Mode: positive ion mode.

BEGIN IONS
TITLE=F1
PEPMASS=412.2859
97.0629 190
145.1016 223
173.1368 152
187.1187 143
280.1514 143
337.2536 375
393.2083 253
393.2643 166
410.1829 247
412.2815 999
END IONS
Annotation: Tentative composition C26H38NO3+. A better scan would help confirm this. tR 182 s.

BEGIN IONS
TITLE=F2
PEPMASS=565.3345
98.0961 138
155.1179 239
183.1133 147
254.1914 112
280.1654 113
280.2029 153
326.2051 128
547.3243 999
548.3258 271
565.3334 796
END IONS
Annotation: Tentative composition C27H45N6O7+. tR 174 s.
Peak formulas, by exact mass: 98.0961 C6H12N+; 155.1179 C8H15N2O+; 183.1133 C9H15N2O2+; 254.1914 C18H24N+; 280.1654 C14H22N3O3+; 280.2029 C15H26N3O2+; 547.3243 C27H43N6O6+ (loss of H2O); 565.3334 C27H45N6O7+ (precursor)

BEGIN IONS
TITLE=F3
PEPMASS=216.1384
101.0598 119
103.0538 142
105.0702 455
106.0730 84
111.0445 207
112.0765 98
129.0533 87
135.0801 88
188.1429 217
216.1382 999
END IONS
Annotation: Ion C14H18NO+, likely [M+H]+ of C14H17NO; structure open. tR 191 s.
Peak formulas, by exact mass: 103.0538 C8H7+; 105.0702 C8H9+; 112.0765 C6H10NO+; 135.0801 C9H11O+ (loss of C5H7N); 188.1429 C13H18N+ (loss of CO); 216.1382 C14H18NO+ (precursor)

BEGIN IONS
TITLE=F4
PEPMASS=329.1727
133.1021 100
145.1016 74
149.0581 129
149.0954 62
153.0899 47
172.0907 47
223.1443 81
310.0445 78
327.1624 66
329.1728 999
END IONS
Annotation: Tentative composition C18H26NaO4+. tR 180 s.
Peak formulas, by exact mass: 133.1021 C10H13+; 145.1016 C11H13+; 149.0581 C7H10NaO2+; 149.0954 C10H13O+; 153.0899 C9H13O2+; 329.1728 C18H26NaO4+ (precursor)

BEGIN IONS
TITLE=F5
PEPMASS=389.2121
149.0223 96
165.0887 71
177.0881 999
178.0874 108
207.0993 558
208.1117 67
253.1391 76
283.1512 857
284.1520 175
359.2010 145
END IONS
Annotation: Tentative composition C15H29N6O6+. A better scan would help confirm this. tR 186 s.
Peak formulas, by exact mass: 149.0223 C8H5O3+; 165.0887 C6H9N6+; 207.0993 C8H11N6O+; 283.1512 C11H19N6O3+

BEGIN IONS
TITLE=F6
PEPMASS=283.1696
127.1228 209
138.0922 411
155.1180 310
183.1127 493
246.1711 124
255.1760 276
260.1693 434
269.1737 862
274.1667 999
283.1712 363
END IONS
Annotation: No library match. Formula: undetermined. By mass alone: 127.1228 C7H15N2+. tR 175 s.

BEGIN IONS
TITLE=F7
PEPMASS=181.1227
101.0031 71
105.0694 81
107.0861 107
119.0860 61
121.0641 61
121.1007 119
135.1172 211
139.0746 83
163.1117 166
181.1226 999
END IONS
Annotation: Likely Dihydroactinidiolide, CC1(C)CCCC2(C)OC(=O)C=C12 (C11H16O2, [M+H]+). Likely class: Benzofurans. tR 194 s.
Chance of each structure for C11H16O2 [M+H]+: Dihydroactinidiolide, CC1(C)CCCC2(C)OC(=O)C=C12 0.79; none of these 0.21
Peak formulas, by exact mass: 105.0694 C8H9+ (loss of C3H8O2); 107.0861 C8H11+ (loss of C3H6O2); 119.0860 C9H11+ (loss of C2H6O2); 121.0641 C8H9O+ (loss of C3H8O); 121.1007 C9H13+ (loss of C2H4O2); 135.1172 C10H15+ (loss of CH2O2); 139.0746 C8H11O2+ (loss of C3H6); 163.1117 C11H15O+ (loss of H2O); 181.1226 C11H17O2+ (precursor)

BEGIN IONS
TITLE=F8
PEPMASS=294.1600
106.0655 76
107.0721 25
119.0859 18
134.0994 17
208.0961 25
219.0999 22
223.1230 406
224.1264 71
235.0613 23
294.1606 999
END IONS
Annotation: Ion C18H20N3O+, likely [M+H]+ of C18H19N3O; structure open. tR 168 s.
Peak formulas, by exact mass: 106.0655 C7H8N+; 119.0859 C9H11+; 223.1230 C15H15N2+ (loss of C3H5NO); 294.1606 C18H20N3O+ (precursor)

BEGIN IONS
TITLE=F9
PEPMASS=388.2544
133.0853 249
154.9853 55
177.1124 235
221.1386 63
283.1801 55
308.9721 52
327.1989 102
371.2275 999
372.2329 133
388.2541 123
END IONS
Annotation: Likely Octaethylene glycol, OCCOCCOCCOCCOCCOCCOCCOCCO (C16H34O9, [M+NH4]+). Likely class: Organooxygen compounds. tR 158 s.
Chance of each structure for C16H34O9 [M+NH4]+: Octaethylene glycol, OCCOCCOCCOCCOCCOCCOCCOCCO 0.88; none of these 0.12
Peak formulas, by exact mass: 133.0853 C6H13O3+; 177.1124 C8H17O4+; 327.1989 C14H31O8+ (loss of C2H7NO); 371.2275 C16H35O9+ (loss of NH3); 388.2541 C16H38NO9+ (precursor)

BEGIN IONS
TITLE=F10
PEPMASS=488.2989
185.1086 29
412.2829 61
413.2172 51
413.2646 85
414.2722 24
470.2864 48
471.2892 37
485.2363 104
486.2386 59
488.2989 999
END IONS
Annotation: Ion formula C26H43NNaO6+; adduct and structure open. tR 182 s.

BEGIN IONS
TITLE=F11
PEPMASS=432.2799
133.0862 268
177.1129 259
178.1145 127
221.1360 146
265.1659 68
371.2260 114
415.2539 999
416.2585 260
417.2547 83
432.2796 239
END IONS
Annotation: Likely Nonaethylene glycol, OCCOCCOCCOCCOCCOCCOCCOCCOCCO (C18H38O10, [M+NH4]+). Likely class: Organooxygen compounds. tR 159 s.
Chance of each structure for C18H38O10 [M+NH4]+: Nonaethylene glycol, OCCOCCOCCOCCOCCOCCOCCOCCOCCO 0.86; none of these 0.14
Peak formulas, by exact mass: 133.0862 C6H13O3+; 177.1129 C8H17O4+; 371.2260 C16H35O9+ (loss of C2H7NO); 415.2539 C18H39O10+ (loss of NH3); 432.2796 C18H42NO10+ (precursor)

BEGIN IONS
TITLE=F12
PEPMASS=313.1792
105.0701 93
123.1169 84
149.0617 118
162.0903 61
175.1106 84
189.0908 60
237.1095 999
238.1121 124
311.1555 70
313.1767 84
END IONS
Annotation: Tentative composition C18H26NaO3+. Another ion of the same compound would help confirm this. Some main peaks are unassigned, so the spectrum may be mixed. tR 191 s.

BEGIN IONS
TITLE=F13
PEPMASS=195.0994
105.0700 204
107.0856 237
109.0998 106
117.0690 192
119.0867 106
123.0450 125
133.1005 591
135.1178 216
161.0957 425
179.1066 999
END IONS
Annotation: Tentative composition C9H16NaO3+. Another ion of the same compound would help confirm this. Some main peaks are unassigned, so the spectrum may be mixed. tR 163 s.

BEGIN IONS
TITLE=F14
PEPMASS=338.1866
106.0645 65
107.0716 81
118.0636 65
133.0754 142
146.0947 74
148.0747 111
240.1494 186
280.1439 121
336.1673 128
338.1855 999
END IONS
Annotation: Ion C20H24N3O2+, likely [M+H]+ of C20H23N3O2; structure open. tR 168 s.

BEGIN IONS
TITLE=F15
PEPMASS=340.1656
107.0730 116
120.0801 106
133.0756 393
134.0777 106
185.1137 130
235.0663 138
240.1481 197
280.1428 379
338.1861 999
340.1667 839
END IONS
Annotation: Tentative composition C19H22N3O3+. tR 166 s.

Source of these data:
Source: Cyanobacteria
Mass spectrometer: maXis
Data set: Cyanobacteria Plate 32 33 34
Repository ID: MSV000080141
